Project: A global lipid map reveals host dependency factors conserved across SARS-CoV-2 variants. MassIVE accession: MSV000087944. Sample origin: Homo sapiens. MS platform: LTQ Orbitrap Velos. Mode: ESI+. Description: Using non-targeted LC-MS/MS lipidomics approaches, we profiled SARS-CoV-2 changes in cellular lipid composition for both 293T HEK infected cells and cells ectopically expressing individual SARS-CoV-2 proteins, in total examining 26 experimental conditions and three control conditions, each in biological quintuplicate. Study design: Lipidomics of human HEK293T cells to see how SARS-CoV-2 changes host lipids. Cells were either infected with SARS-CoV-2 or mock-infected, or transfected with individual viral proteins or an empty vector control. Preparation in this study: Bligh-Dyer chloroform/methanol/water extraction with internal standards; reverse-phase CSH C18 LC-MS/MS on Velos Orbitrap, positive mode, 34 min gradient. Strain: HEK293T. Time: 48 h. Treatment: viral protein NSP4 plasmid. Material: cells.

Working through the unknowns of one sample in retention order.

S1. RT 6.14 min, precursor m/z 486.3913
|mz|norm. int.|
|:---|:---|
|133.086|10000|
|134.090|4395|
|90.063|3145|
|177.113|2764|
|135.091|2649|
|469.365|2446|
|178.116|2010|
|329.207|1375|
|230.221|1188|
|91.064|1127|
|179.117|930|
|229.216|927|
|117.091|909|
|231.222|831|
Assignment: Tentative composition C24H54NO8+. What was isolated is the M+2 isotope of that ion.

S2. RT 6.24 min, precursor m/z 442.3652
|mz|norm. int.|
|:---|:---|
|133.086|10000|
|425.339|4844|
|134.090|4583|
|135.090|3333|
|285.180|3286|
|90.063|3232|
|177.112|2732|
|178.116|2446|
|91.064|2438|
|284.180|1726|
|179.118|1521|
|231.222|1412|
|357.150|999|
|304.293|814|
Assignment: Tentative composition C22H50NO7+. What was isolated is the M+2 isotope of that ion.

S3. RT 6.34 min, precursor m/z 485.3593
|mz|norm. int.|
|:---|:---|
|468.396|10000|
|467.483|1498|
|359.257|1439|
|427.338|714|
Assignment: The ion is C26H49N2O6+. Another ion of the same compound would help confirm this. Some main peaks are unassigned, so the spectrum may be mixed.

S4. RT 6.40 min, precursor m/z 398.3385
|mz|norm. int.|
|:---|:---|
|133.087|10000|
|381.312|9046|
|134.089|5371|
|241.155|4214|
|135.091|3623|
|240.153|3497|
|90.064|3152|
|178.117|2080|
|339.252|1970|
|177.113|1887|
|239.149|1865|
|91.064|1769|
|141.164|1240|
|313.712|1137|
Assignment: Mass differences fit NH3 to 381.312. Fragments with one fitting formula: 141.164 C10H21+, 135.091 C8H11N2+, 133.087 C6H13O3+. Possible markers: 133.087 (polyethylene glycol unit).

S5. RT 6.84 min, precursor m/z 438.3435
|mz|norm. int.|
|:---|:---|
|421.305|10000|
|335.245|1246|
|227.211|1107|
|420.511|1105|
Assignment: Formula candidates: C22H48NO7+ (score 0.25, explains 62%).

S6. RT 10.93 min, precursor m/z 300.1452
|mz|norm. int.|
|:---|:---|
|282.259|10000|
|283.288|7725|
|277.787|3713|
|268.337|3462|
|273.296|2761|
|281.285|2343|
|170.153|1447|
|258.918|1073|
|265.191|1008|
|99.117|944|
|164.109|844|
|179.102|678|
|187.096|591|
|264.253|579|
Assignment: Fragments with one fitting formula: 99.117 C7H15+.

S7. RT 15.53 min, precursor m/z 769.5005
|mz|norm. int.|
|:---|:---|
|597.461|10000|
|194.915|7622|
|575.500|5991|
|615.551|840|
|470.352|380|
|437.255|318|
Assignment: Tentative composition C40H75NaO10P+. Another ion of the same compound would help confirm this.

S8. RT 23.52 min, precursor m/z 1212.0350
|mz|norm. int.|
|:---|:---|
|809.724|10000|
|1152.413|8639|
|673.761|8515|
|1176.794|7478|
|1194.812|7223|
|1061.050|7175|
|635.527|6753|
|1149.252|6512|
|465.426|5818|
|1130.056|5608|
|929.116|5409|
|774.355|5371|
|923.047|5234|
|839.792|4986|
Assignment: Tentative composition C74H140NaO10+. Another ion of the same compound would help confirm this.
